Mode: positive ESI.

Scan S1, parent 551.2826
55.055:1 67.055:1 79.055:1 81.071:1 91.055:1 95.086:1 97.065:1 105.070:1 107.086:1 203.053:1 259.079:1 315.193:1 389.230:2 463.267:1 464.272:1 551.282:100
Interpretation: Best ion formula, uncertain: C27H44NaO10+. Energy setting: 27.5.
Annotated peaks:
55.055 C4H7+
67.055 C5H7+
79.055 C6H7+
81.071 C6H9+
91.055 C7H7+
95.086 C7H11+
97.065 C6H9O+
105.070 C8H9+
107.086 C8H11+
203.053 C6H12NaO6+
259.079 C9H16NaO7+
389.230 C21H34NaO5+ loss of C6H10O5
463.267 C24H40NaO7+ loss of C3H4O3
551.282 precursor

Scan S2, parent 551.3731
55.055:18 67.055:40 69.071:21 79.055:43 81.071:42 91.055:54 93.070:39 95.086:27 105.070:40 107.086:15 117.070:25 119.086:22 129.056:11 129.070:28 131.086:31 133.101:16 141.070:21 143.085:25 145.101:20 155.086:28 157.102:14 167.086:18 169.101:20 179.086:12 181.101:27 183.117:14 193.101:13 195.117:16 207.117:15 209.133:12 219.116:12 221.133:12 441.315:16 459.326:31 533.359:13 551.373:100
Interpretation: Best ion formula, uncertain: C35H51O5+. Energy setting: 27.5.
Annotated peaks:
55.055 C4H7+
67.055 C5H7+
69.071 C5H9+
79.055 C6H7+
81.071 C6H9+
91.055 C7H7+
93.070 C7H9+
95.086 C7H11+
105.070 C8H9+
107.086 C8H11+
117.070 C9H9+
119.086 C9H11+
129.056 C6H9O3+
129.070 C10H9+
131.086 C10H11+
133.101 C10H13+
141.070 C11H9+
143.085 C11H11+
145.101 C11H13+
155.086 C12H11+
157.102 C12H13+
167.086 C13H11+
169.101 C13H13+
179.086 C14H11+
181.101 C14H13+
183.117 C14H15+
193.101 C15H13+
195.117 C15H15+
207.117 C16H15+
209.133 C16H17+
221.133 C17H17+
459.326 C32H43O2+ loss of C3H8O3
551.373 precursor

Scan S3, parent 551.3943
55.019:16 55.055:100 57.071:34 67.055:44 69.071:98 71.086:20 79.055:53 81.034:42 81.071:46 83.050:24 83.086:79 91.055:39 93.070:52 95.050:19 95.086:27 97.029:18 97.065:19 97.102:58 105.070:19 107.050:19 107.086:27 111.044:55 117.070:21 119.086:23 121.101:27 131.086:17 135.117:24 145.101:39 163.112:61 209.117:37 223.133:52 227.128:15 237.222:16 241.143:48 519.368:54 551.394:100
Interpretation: Best ion formula, uncertain: C32H55O7+. Energy setting: 27.5.
Annotated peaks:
55.019 C3H3O+
55.055 C4H7+
57.071 C4H9+
67.055 C5H7+
69.071 C5H9+
71.086 C5H11+
79.055 C6H7+
81.034 C5H5O+
81.071 C6H9+
83.050 C5H7O+
83.086 C6H11+
91.055 C7H7+
93.070 C7H9+
95.050 C6H7O+
95.086 C7H11+
97.029 C5H5O2+
97.065 C6H9O+
97.102 C7H13+
105.070 C8H9+
107.050 C7H7O+
107.086 C8H11+
111.044 C6H7O2+
117.070 C9H9+
119.086 C9H11+
121.101 C9H13+
131.086 C10H11+
135.117 C10H15+
145.101 C11H13+
163.112 C11H15O+
209.117 C12H17O3+
223.133 C13H19O3+
227.128 C12H19O4+
237.222 C16H29O+
241.143 C13H21O4+
519.368 C31H51O6+ loss of CH4O
551.394 precursor

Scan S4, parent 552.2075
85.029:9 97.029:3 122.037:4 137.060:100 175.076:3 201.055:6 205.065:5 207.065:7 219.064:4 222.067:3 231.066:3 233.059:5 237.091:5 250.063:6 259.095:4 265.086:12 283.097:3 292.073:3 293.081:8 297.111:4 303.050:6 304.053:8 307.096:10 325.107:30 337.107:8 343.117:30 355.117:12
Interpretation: Tentatively Aegineoside, COc1cc(C2Oc3c(OC)cc(C=CC(=O)O)cc3C2CO)ccc1OC1OC(CO)C(O)C(O)C1O or a related isomer (C26H30O12, [M+NH4]+). Energy setting: 27.5.
Annotated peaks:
85.029 C4H5O2+
137.060 C8H9O2+
201.055 C12H9O3+
205.065 C15H9O+
207.065 C11H11O4+
233.059 C16H9O2+
293.081 C18H13O4+
303.050 C15H11O7+
304.053 C7H14NO12+
343.117 C19H19O6+

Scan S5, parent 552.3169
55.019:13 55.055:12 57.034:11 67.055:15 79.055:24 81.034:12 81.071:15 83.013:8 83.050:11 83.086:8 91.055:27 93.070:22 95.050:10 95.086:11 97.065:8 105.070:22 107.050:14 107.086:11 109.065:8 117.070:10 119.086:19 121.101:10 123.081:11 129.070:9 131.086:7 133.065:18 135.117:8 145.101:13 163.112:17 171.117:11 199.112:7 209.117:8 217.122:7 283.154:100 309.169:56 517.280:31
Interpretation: Best ion formula, uncertain: C29H46NO9+. Energy setting: 27.5.
Annotated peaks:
55.019 C3H3O+
55.055 C4H7+
57.034 C3H5O+
67.055 C5H7+
79.055 C6H7+
81.034 C5H5O+
81.071 C6H9+
83.013 C4H3O2+
83.050 C5H7O+
83.086 C6H11+
91.055 C7H7+
93.070 C7H9+
95.050 C6H7O+
95.086 C7H11+
97.065 C6H9O+
105.070 C8H9+
107.050 C7H7O+
107.086 C8H11+
109.065 C7H9O+
117.070 C9H9+
119.086 C9H11+
121.101 C9H13+
123.081 C8H11O+
129.070 C10H9+
131.086 C10H11+
133.065 C9H9O+
135.117 C10H15+
145.101 C11H13+
163.112 C11H15O+
171.117 C13H15+
199.112 C14H15O+
209.117 C12H17O3+
217.122 C14H17O2+
283.154 C15H23O5+
309.169 C17H25O5+
517.280 C29H41O8+ loss of H2O + NH3

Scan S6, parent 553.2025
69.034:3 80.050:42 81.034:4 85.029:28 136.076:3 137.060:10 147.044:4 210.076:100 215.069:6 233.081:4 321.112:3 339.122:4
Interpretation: Small ions: 85.029 C4H5O2+, 80.050 C5H6N+. Energy setting: 27.5.

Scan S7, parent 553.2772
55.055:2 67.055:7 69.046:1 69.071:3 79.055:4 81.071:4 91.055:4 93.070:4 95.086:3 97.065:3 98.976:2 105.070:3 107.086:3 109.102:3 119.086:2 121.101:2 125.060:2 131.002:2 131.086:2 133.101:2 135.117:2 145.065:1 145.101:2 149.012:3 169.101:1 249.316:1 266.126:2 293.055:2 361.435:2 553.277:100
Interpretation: Best ion formula, uncertain: C30H42NaO8+. Energy setting: 27.5.
Annotated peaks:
55.055 C4H7+
67.055 C5H7+
69.071 C5H9+
79.055 C6H7+
81.071 C6H9+
91.055 C7H7+
93.070 C7H9+
95.086 C7H11+
97.065 C6H9O+
105.070 C8H9+
107.086 C8H11+
109.102 C8H13+
119.086 C9H11+
121.101 C9H13+
125.060 C7H9O2+
131.086 C10H11+
133.101 C10H13+
135.117 C10H15+
145.065 C10H9O+
145.101 C11H13+
169.101 C13H13+
553.277 precursor

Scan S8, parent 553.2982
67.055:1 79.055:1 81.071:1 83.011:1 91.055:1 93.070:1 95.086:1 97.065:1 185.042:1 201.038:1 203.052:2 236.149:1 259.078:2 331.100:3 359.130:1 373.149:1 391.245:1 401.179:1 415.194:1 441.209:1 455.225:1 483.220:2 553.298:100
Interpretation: A weak lead: MGMG 18:3;O, C27H46O10, [M+Na]+. Energy setting: 27.5.
Annotated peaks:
67.055 C5H7+
79.055 C6H7+
81.071 C6H9+
83.011 C2H4NaO2+
91.055 C7H7+
93.070 C7H9+
95.086 C7H11+
97.065 C6H9O+
185.042 C6H10NaO5+
201.038 C6H10NaO6+
203.052 C6H12NaO6+
331.100 C12H20NaO9+
373.149 C15H26NaO9+ loss of C12H20O
401.179 C17H30NaO9+ loss of C10H16O
415.194 C18H32NaO9+ loss of C9H14O
553.298 precursor

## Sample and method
Organism listed for the study: Lygodium japonicum
Mass spectrometer: Q Exactive
Dataset: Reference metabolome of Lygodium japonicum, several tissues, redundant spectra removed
